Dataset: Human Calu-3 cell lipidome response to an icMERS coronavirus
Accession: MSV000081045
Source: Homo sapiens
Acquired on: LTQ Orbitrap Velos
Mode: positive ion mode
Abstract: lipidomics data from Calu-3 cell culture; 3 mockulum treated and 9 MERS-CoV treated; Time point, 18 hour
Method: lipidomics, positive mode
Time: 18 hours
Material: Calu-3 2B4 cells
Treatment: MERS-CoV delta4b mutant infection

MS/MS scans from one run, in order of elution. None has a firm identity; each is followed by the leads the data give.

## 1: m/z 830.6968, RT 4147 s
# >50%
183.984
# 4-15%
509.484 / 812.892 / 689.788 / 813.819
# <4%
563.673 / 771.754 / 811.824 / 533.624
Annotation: Best ion formula, uncertain: C48H97NO7P+. This scan alone may not settle the call. Some main peaks are unassigned, so the spectrum may be mixed.

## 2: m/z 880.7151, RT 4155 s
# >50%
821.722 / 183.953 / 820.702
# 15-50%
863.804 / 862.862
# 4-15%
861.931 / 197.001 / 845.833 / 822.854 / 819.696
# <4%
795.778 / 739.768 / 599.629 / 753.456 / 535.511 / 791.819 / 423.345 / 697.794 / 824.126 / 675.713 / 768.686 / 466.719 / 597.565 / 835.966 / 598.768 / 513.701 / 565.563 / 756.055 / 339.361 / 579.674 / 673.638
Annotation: Best ion formula, uncertain: C50H100NNaO7P+. This scan alone may not settle the call.

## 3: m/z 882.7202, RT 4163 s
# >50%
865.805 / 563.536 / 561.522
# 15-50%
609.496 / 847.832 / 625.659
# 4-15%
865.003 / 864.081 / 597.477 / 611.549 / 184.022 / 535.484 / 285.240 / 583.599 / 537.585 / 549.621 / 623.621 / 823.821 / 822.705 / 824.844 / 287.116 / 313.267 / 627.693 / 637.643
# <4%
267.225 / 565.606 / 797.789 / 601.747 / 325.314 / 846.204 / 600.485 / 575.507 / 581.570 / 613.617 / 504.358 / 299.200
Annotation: Best ion formula, uncertain: C52H99NO7P+. The selected precursor is its M+2 isotope peak.

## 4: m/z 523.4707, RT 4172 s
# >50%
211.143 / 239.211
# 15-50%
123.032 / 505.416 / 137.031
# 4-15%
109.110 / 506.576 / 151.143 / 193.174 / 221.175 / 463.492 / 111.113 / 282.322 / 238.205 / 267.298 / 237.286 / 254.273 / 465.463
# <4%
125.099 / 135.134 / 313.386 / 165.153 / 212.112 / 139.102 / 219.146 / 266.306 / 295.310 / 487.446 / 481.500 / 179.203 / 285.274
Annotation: Ion formula C33H63O4+; adduct and structure open. This scan alone may not settle the call.

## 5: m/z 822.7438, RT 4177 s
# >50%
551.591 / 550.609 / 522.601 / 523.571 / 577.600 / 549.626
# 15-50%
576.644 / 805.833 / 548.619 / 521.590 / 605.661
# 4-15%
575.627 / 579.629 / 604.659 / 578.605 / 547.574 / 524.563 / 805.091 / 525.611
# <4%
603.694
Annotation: Best ion formula, uncertain: C51H98NO6+. The selected precursor is its M+2 isotope peak.

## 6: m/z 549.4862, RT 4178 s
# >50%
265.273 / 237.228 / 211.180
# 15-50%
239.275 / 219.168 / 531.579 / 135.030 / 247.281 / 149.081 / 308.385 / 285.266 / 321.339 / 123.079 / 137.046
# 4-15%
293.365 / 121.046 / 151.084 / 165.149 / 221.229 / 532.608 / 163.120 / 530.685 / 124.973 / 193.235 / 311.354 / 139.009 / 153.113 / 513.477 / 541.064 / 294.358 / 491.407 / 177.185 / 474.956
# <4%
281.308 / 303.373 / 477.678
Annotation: Ion formula C35H65O4+; adduct and structure open. This scan alone may not settle the call.

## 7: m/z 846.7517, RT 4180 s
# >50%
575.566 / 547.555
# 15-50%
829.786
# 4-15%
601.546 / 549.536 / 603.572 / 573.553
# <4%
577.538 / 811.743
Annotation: Best ion formula, uncertain: C53H100NO6+. This scan alone may not settle the call.

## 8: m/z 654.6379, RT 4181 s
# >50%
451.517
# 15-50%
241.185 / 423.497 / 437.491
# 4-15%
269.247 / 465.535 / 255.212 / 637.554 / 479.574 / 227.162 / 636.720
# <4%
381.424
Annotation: Best ion formula, uncertain: C41H84NO4+. Some main peaks are unassigned, so the spectrum may be mixed.
